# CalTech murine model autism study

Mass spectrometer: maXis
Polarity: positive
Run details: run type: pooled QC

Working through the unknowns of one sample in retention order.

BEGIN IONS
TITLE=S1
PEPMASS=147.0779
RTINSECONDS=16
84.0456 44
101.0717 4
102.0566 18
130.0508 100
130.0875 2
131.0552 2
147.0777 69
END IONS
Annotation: Losses from the precursor: NH3 to 130.0508, CH3NO to 102.0566. No formula scored well. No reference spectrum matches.

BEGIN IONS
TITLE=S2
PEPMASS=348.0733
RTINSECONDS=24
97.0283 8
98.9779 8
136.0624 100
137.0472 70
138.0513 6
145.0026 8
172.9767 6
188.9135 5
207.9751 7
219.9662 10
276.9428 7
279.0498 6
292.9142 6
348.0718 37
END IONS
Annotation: [M+H]+ of C10H14N5O7P; a weak lead is adenosine 5'-monophosphate, Nc1ncnc2c1ncn2C1OC(COP(=O)(O)O)C(O)C1O or something close to it. This scan alone may not settle the call.
Candidates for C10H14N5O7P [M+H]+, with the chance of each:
- adenosine 5'-monophosphate, Nc1ncnc2c1ncn2C1OC(COP(=O)(O)O)C(O)C1O, p=0.29
- 2'-Adenylic acid, Nc1ncnc2c1ncn2C1OC(CO)C(O)C1OP(=O)(O)O, p=0.17
- Alpha-adenosine monophosphate, Nc1ncnc2ncn(C3OC(COP(=O)(O)O)C(O)C3O)c12, p=0.05
- 3'-AMP, Nc1ncnc2c1ncn2C1OC(CO)C(OP(=O)(O)O)C1O, p=0.04
- not listed, p=0.45
Assigned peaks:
- 97.0283 C5H5O2+
- 207.9751 C3H3N3O6P+ (loss of C7H12N2O)
- 348.0718 C10H15N5O7P+ (precursor)

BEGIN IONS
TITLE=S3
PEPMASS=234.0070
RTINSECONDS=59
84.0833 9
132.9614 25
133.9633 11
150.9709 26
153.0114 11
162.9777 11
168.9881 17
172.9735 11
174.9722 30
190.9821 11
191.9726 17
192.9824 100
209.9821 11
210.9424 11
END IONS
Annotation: Candidate ion formulas, none certain: C9H10Cl2NO2+ 0.27. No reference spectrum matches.

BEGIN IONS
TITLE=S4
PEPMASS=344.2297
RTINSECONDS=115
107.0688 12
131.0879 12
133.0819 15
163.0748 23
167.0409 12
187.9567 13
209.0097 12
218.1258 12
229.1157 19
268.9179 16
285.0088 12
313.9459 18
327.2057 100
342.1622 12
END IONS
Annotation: Ion formula probably C14H34NO8+. This scan alone may not settle the call.

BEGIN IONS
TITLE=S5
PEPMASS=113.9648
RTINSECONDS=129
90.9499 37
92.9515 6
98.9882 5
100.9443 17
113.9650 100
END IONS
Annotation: Probably not a sample metabolite as such: iron adduct ion, FeC2H4NO+. This scan alone may not settle the call.

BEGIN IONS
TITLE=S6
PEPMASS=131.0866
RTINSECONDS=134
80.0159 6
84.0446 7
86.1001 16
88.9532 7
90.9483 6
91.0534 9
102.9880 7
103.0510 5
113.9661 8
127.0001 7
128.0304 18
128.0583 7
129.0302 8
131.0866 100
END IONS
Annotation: Composition C10H11+; not identified further. This scan alone may not settle the call.

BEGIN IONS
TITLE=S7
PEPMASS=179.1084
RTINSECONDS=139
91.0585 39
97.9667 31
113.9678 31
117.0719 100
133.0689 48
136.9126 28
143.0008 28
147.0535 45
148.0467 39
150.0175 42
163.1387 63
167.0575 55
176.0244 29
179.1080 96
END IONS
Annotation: No formula scored well. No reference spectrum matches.

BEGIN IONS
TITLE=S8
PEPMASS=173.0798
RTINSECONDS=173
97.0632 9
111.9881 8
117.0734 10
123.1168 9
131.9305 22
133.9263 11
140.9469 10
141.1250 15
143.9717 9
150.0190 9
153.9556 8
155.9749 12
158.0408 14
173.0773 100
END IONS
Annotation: No formula scored well. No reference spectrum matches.

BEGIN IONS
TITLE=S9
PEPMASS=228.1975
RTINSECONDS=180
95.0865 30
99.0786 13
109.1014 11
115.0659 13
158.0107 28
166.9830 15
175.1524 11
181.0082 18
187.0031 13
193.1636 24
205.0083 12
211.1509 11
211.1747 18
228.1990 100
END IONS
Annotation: No formula scored well. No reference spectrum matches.

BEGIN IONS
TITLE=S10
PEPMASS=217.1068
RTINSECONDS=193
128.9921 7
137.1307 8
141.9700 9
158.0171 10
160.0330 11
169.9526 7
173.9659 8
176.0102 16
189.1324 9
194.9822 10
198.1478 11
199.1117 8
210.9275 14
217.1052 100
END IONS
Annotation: Ion formula probably C10H17O5+. Another ion of the same compound would help confirm this.

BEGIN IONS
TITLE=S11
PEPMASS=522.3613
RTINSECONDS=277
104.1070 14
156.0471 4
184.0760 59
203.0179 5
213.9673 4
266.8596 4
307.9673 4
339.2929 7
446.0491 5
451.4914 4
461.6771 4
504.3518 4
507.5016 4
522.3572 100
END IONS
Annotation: Candidate ion formulas, none certain: C26H52NO9+ 0.55. The first would be C26H51NO9 as [M+H]+. Assuming C26H52NO9+: peaks explained: 504.3518 C26H50NO8+, 203.0179 C7H7O7+, 184.0760 C12H10NO+, 104.1070 C5H14NO+. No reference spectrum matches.

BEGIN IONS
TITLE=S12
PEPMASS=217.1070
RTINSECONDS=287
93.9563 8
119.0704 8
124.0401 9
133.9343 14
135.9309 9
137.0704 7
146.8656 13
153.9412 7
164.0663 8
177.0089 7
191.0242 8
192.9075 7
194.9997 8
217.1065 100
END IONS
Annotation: No formula scored well. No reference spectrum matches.

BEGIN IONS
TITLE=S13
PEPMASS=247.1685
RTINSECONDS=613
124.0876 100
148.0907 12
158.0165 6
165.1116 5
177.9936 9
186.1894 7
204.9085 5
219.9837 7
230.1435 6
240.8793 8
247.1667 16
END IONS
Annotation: Composition C12H19N6+; not identified further. This scan alone may not settle the call.
Assigned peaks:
- 124.0876 C6H10N3+ (loss of C6H9N3)
- 247.1667 C12H19N6+ (precursor)

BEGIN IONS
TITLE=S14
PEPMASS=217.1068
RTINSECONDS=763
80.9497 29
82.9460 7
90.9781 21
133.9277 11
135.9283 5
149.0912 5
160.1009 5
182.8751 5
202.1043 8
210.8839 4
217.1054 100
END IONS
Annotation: Likely inorganic or metal-containing ion.

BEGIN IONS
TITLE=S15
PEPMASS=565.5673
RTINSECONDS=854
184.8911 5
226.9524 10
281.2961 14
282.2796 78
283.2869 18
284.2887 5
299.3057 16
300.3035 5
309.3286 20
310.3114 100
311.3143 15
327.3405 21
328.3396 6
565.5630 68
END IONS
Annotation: Likely N-[2-(hexadecanoylamino)ethyl]octadecanamide, CCCCCCCCCCCCCCCCCC(=O)NCCNC(=O)CCCCCCCCCCCCCCC or a close isomer (C36H72N2O2, [M+H]+). Likely class: Fatty Acyls. This scan alone may not settle the call.
Candidates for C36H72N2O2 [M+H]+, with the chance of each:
- N-[2-(hexadecanoylamino)ethyl]octadecanamide, CCCCCCCCCCCCCCCCCC(=O)NCCNC(=O)CCCCCCCCCCCCCCC, p=0.74
- not listed, p=0.26
Assigned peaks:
- 281.2961 C18H37N2+
- 282.2796 C18H36NO+
- 299.3057 C18H39N2O+
- 310.3114 C20H40NO+
- 565.5630 C36H73N2O2+ (precursor)

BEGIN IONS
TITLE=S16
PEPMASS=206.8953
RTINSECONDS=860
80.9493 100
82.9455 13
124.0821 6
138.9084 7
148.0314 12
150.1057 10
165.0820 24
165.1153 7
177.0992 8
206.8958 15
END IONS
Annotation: Likely inorganic or metal-containing ion. This scan alone may not settle the call.

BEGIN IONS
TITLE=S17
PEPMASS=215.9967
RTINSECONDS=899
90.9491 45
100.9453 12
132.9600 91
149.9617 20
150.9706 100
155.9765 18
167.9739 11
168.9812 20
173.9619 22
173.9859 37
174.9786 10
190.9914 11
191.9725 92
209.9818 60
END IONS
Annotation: Likely inorganic or metal-containing ion.
